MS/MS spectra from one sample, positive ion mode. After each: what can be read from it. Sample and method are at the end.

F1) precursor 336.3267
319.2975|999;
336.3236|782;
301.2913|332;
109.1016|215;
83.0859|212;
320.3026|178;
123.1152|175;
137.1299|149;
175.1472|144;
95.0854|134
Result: Tentatively the lipid FA 22:2 amide (C22H41NO, [M+H]+). It comes off at 674 s.
Peaks:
  m/z 83.0859 C6H11+
  m/z 95.0854 C7H11+
  m/z 109.1016 C8H13+
  m/z 175.1472 C13H19+
  m/z 319.2975 C22H39O+ (loss of NH3)
  m/z 336.3236 precursor

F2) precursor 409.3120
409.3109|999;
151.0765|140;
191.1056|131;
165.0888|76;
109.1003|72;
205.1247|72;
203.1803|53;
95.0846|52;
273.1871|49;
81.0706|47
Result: Small ions: 109.1003 C8H13+, 95.0846 C7H11+. Formula: undetermined. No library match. It comes off at 712 s.

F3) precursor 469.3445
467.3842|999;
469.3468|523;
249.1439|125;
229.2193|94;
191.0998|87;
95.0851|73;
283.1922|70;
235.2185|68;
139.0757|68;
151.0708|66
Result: Small ions: 139.0757 C8H11O2+, 95.0851 C7H11+. Formula: undetermined. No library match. It comes off at 718 s.

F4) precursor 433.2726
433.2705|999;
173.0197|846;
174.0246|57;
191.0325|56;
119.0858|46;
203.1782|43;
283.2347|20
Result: Tentative composition C27H38NaO3+. This ion alone may not settle the call. It comes off at 719 s.
Peaks:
  m/z 119.0858 C9H11+
  m/z 173.0197 C8H6NaO3+
  m/z 203.1782 C15H23+
  m/z 433.2705 precursor

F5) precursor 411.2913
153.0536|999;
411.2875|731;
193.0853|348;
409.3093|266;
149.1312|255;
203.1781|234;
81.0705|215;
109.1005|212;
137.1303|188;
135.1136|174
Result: Tentative composition C27H39O3+. It comes off at 724 s.
Peaks:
  m/z 81.0705 C6H9+
  m/z 109.1005 C8H13+
  m/z 153.0536 C8H9O3+
  m/z 193.0853 C11H13O3+
  m/z 203.1781 C15H23+
  m/z 411.2875 precursor

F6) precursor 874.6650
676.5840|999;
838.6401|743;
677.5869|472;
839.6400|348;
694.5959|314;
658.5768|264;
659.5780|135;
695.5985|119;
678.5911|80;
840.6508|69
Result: Losses from the precursor: 2 H2O to 838.6401, C6H12O6 to 694.5959. Formula: undetermined. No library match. It comes off at 726 s.

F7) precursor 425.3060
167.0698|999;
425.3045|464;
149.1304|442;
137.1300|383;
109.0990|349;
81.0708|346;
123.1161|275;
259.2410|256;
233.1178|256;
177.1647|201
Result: Formula: undetermined. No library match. It comes off at 732 s.

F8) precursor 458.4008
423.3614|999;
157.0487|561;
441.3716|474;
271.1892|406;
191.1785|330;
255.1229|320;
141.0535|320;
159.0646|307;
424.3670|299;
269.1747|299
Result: Ion C30H52NO2+, likely [M+NH4]+ of C30H48O2; structure open. Much of the strong signal is not assigned to this ion. It comes off at 742 s.

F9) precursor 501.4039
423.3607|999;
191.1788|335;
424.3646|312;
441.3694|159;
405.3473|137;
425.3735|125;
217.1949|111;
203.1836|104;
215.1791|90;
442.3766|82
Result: Candidate ion formulas, none certain: C31H53N2O3+ (82% of fragment height). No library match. It comes off at 743 s.

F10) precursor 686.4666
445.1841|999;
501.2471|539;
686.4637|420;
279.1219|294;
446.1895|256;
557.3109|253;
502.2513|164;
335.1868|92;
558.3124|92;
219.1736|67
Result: Ion C40H64NO8+, likely [M+NH4]+ of C40H60O8; structure open. It comes off at 748 s.
Candidates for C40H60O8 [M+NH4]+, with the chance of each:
  0.17 CC(C)(C)c1cc(CCC(=O)OCC2(COC(=O)CCc3cc(C(C)(C)C)c(O)c(C(C)(C)C)c3)COCOC2)cc(C(C)(C)C)c1O (in silico)
  0.83 something else
Peaks:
  m/z 219.1736 C15H23O+
  m/z 279.1219 C15H19O5+
  m/z 445.1841 C24H29O8+
  m/z 501.2471 C28H37O8+
  m/z 557.3109 C32H45O8+
  m/z 686.4637 precursor

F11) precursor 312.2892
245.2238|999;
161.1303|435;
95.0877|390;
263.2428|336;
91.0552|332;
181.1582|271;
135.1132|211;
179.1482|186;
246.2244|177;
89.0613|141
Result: Tentative composition C19H38NO2+. A better scan would help confirm this. It comes off at 752 s.

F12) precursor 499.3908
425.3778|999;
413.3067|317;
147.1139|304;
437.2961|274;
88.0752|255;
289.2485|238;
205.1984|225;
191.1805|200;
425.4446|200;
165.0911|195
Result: Small ions: 165.0911 C10H13O2+, 88.0752 C4H10NO+. Formula: undetermined. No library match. It comes off at 764 s.

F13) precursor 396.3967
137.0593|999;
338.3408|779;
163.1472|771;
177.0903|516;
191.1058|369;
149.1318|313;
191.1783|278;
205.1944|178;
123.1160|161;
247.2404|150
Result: Tentative composition C24H50N3O+. This ion alone may not settle the call. It comes off at 768 s.
Peaks:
  m/z 163.1472 C12H19+
  m/z 191.1783 C14H23+
  m/z 205.1944 C15H25+
  m/z 338.3408 C22H44NO+ (loss of C2H6N2)

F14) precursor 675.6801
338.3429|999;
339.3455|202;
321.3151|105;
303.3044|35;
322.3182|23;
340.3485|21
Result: Tentative composition C44H87N2O2+. This ion alone may not settle the call. It comes off at 770 s.

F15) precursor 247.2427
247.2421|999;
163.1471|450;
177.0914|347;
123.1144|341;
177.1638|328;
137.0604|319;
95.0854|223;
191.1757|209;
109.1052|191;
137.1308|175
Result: Tentative composition C18H31+. A better scan would help confirm this. It comes off at 771 s.

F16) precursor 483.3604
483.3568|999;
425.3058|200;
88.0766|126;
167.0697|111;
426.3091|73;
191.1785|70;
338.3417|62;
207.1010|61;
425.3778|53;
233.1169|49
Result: Formula: undetermined. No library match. It comes off at 772 s.

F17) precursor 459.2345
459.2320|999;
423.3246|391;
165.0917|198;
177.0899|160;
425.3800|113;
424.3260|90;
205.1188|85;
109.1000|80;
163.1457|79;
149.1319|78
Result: Small ions: 109.1000 C8H13+. Formula: undetermined. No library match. It comes off at 773 s.

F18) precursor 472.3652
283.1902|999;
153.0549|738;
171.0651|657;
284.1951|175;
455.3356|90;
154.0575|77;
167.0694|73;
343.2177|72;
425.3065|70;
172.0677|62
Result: Ion C26H50NO6+, likely [M+NH4]+ of C26H46O6; structure open. It comes off at 774 s.
Peaks:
  m/z 153.0549 C8H9O3+
  m/z 167.0694 C9H11O3+
  m/z 171.0651 C8H11O4+
  m/z 283.1902 C16H27O4+
  m/z 455.3356 C26H47O6+ (loss of NH3)

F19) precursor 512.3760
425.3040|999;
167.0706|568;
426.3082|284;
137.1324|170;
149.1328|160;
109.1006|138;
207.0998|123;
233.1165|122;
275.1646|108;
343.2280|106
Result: Small ions: 167.0706 C9H11O3+, 137.1324 C10H17+, 109.1006 C8H13+. Formula: undetermined. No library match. It comes off at 775 s.

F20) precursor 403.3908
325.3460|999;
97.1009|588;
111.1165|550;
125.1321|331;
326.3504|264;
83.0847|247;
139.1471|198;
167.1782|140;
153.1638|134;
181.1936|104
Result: Small ions: 167.1782 C12H23+, 153.1638 C11H21+, 139.1471 C10H19+, 125.1321 C9H17+, 111.1165 C8H15+, 97.1009 C7H13+, 83.0847 C6H11+. Candidate ion formulas, none certain: C23H51N2O3+ (78% of fragment height). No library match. It comes off at 779 s.

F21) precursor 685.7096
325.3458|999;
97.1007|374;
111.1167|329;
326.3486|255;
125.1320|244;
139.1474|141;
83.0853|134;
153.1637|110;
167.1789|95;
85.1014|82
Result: Tentative composition C44H93O4+. This ion alone may not settle the call. It comes off at 779 s.
Peaks:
  m/z 83.0853 C6H11+
  m/z 85.1014 C6H13+
  m/z 97.1007 C7H13+
  m/z 111.1167 C8H15+
  m/z 125.1320 C9H17+
  m/z 139.1474 C10H19+
  m/z 153.1637 C11H21+
  m/z 167.1789 C12H23+
  m/z 325.3458 C22H45O+

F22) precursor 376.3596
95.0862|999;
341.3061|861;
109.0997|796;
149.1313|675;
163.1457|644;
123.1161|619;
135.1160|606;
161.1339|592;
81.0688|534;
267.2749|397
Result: Tentative composition C25H46NO+. It comes off at 781 s.

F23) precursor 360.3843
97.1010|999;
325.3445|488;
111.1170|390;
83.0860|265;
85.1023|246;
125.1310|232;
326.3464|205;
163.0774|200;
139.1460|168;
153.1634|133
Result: Tentative composition C22H50NO2+. This ion alone may not settle the call. It comes off at 782 s.
Peaks:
  m/z 83.0860 C6H11+
  m/z 97.1010 C7H13+
  m/z 111.1170 C8H15+
  m/z 153.1634 C11H21+
  m/z 325.3445 C22H45O+ (loss of H2O + NH3)

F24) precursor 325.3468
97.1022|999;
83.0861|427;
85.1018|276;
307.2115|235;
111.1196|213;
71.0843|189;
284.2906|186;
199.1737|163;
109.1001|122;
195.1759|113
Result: Tentative composition C22H45O+. It comes off at 783 s.

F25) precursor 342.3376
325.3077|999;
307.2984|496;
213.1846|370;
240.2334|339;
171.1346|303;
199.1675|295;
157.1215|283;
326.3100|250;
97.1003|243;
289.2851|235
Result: Composition C21H44NO2+; not identified further. It comes off at 784 s.

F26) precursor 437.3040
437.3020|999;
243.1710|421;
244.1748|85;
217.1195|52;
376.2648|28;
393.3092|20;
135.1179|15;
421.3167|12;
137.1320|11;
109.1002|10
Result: Ion C27H42NaO3+, likely [M+Na]+ of C27H42O3; structure open. It comes off at 788 s.
Peaks:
  m/z 217.1195 C12H18NaO2+
  m/z 243.1710 C15H24NaO+
  m/z 393.3092 C26H42NaO+ (loss of CO2)
  m/z 437.3020 precursor

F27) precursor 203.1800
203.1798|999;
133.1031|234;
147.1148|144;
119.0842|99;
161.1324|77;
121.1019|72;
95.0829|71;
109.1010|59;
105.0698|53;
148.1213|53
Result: Composition C15H23+; not identified further. Possibly formed in the source. It comes off at 788 s.

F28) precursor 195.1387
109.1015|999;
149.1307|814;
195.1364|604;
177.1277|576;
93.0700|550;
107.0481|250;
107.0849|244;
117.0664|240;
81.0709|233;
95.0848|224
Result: Ion C12H19O2+, likely [M+H]+ of C12H18O2; structure open. It comes off at 793 s.
Peaks:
  m/z 93.0700 C7H9+
  m/z 95.0848 C7H11+
  m/z 107.0481 C7H7O+ (loss of C5H12O)
  m/z 107.0849 C8H11+ (loss of C4H8O2)
  m/z 109.1015 C8H13+ (loss of C4H6O2)
  m/z 177.1277 C12H17O+ (loss of H2O)
  m/z 195.1364 precursor

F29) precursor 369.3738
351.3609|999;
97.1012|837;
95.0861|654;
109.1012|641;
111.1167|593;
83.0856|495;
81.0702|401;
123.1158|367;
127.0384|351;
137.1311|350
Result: Ion C24H49O2+, likely [M+H]+ of C24H48O2; structure open. It comes off at 795 s.
Peaks:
  m/z 81.0702 C6H9+
  m/z 83.0856 C6H11+
  m/z 95.0861 C7H11+
  m/z 97.1012 C7H13+
  m/z 109.1012 C8H13+
  m/z 111.1167 C8H15+
  m/z 137.1311 C10H17+
  m/z 351.3609 C24H47O+ (loss of H2O)

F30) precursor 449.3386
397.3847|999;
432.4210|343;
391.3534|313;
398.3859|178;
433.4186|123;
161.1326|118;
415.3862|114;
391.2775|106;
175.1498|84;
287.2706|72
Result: Small ions: 161.1326 C12H17+. Formula: undetermined. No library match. It comes off at 796 s.

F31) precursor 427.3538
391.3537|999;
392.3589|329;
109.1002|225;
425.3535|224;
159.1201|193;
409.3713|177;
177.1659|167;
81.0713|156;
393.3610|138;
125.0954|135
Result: Tentative composition C24H47N2O4+. This ion alone may not settle the call. It comes off at 805 s.

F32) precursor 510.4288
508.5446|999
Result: Tentative composition C29H56N3O4+. This ion alone may not settle the call. Much of the strong signal is not assigned to this ion. It comes off at 808 s.

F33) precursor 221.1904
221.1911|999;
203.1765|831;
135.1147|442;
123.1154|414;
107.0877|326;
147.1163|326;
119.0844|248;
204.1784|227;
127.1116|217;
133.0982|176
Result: Small ions: 147.1163 C11H15+, 127.1116 C8H15O+, 119.0844 C9H11+. Formula: undetermined. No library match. It comes off at 808 s.

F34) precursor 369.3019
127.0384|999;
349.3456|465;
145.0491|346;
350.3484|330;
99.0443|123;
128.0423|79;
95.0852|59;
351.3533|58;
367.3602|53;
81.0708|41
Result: Tentative composition C22H41O4+. Likely class: Fatty Acyls. It comes off at 808 s.
Peaks:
  m/z 95.0852 C7H11+
  m/z 99.0443 C5H7O2+
  m/z 127.0384 C6H7O3+
  m/z 145.0491 C6H9O4+

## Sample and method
Species: Euphorbia hirta
Acquired on: Maxis II q-TOF
Preparation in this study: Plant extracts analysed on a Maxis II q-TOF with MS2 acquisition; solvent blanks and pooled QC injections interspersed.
Sample metadata: material: stem
Data set: Various plant parts
